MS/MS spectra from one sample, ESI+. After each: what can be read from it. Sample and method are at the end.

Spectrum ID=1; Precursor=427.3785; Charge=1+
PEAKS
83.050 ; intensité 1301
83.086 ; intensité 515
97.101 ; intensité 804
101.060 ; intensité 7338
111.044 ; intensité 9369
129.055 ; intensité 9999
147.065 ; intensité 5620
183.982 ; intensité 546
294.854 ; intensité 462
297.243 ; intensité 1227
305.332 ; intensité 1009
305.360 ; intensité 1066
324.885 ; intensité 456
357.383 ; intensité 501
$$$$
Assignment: Ion C26H51O4+, likely [M+H]+ of C26H50O4; structure open. Class: Fatty Acyls. Elutes at 7.8 min.
Annotated peaks: 83.050 C5H7O+; 83.086 C6H11+; 97.101 C7H13+; 101.060 C5H9O2+; 111.044 C6H7O2+; 129.055 C6H9O3+; 147.065 C6H11O4+; 297.243 C18H33O3+
Candidates for C26H50O4 [M+H]+, with the chance of each: bis(8-methylnonyl) hexanedioate, CC(C)CCCCCCCOC(=O)CCCCC(=O)OCCCCCCCC(C)C, p=21%; didecyl hexanedioate, CCCCCCCCCCOC(=O)CCCCC(=O)OCCCCCCCCCC, p=8%; bis(5-methyl-2-propan-2-ylhexyl) hexanedioate, CC(C)CCC(COC(=O)CCCCC(=O)OCC(CCC(C)C)C(C)C)C(C)C, p=3%; none of these, p=68%

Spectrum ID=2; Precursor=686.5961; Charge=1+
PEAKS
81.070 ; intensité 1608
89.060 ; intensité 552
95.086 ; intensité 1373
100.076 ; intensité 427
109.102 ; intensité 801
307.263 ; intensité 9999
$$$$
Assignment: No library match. No confident formula. Fragments with one fitting formula: 109.102 C8H13+, 95.086 C7H11+, 89.060 C4H9O2+, 81.070 C6H9+. Elutes at 7.9 min.

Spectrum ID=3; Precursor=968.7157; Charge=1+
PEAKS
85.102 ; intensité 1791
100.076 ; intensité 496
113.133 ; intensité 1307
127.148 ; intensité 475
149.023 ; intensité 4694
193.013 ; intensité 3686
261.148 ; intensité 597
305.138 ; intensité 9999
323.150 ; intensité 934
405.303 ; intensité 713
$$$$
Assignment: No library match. No confident formula. Fragments with one fitting formula: 149.023 C8H5O3+, 113.133 C8H17+, 85.102 C6H13+. Possible markers: 149.023 (phthalate). Elutes at 8.0 min.

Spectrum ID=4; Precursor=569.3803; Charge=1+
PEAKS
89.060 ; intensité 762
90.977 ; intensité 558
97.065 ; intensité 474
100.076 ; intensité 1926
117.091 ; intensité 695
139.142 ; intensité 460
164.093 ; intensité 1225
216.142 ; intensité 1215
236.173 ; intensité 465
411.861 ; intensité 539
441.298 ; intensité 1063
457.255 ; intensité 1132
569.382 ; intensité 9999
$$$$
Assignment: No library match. No confident formula. Fragments with one fitting formula: 164.093 C7H10N5+, 117.091 C6H13O2+, 100.076 C5H10NO+, 97.065 C6H9O+, 89.060 C4H9O2+. Possible markers: 89.060 (polyethylene glycol unit). Elutes at 8.0 min.

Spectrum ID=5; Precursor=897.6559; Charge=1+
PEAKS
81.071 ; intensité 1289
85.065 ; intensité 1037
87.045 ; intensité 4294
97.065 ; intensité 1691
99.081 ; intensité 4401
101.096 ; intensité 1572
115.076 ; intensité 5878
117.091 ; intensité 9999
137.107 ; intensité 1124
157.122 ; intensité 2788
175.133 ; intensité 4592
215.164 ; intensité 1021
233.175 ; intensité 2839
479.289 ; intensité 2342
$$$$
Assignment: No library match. No confident formula. Fragments with one fitting formula: 157.122 C9H17O2+, 117.091 C6H13O2+, 115.076 C6H11O2+, 101.096 C6H13O+, 99.081 C6H11O+, 97.065 C6H9O+, 87.045 C4H7O2+, 85.065 C5H9O+, 81.071 C6H9+. Elutes at 8.2 min.

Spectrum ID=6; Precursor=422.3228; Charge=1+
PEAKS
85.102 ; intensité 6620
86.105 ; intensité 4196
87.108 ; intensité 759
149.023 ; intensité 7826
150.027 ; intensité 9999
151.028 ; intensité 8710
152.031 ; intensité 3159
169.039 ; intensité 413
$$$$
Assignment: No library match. No confident formula. Fragments with one fitting formula: 149.023 C8H5O3+, 85.102 C6H13+. Possible markers: 149.023 (phthalate). Elutes at 8.3 min.

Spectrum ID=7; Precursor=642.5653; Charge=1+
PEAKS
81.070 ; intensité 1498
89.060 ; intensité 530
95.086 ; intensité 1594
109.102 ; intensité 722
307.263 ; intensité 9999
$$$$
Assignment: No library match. Tentative formulas, best first: C38H76NO6+ 0.47. Fragments with one fitting formula: 109.102 C8H13+, 95.086 C7H11+, 89.060 C4H9O2+, 81.070 C6H9+. Elutes at 8.6 min.

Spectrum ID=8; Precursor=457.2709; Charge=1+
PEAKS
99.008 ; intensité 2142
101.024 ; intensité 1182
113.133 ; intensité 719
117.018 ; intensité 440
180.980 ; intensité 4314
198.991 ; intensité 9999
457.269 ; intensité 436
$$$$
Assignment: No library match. No confident formula. Fragments with one fitting formula: 113.133 C8H17+, 101.024 C4H5O3+, 99.008 C4H3O3+. Elutes at 8.6 min.

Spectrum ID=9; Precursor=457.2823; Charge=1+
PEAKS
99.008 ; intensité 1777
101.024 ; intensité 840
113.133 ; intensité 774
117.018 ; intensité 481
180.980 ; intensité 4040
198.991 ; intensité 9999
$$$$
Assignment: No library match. No confident formula. Fragments with one fitting formula: 113.133 C8H17+, 101.024 C4H5O3+, 99.008 C4H3O3+. Elutes at 8.7 min.

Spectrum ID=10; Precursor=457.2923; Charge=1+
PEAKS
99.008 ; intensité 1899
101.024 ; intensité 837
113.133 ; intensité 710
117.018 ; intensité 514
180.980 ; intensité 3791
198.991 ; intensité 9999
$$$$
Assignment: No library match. No confident formula. Fragments with one fitting formula: 117.018 C4H5O4+, 113.133 C8H17+, 101.024 C4H5O3+, 99.008 C4H3O3+. Elutes at 8.8 min.

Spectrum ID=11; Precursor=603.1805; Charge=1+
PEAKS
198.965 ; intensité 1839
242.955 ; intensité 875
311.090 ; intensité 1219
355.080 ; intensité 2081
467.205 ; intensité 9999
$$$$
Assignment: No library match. Tentative formulas, best first: C22H36ClN2O15+ 0.25. Elutes at 8.9 min.

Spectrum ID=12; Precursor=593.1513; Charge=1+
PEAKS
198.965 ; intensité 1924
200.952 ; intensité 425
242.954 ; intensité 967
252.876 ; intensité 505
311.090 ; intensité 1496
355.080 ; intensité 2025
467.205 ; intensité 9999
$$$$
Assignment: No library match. Tentative formulas, best first: C24H31N2NaO12P+ 0.08. Elutes at 8.9 min.

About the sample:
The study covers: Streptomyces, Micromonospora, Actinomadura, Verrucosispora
Mass spectrometer: Q Exactive
Strain: PTE-018
Method: Q Exactive, C18, positive mode
Material: bacterial culture crude extract
Medium: medium A1
Time: 7 days
Extract: ethyl acetate
Data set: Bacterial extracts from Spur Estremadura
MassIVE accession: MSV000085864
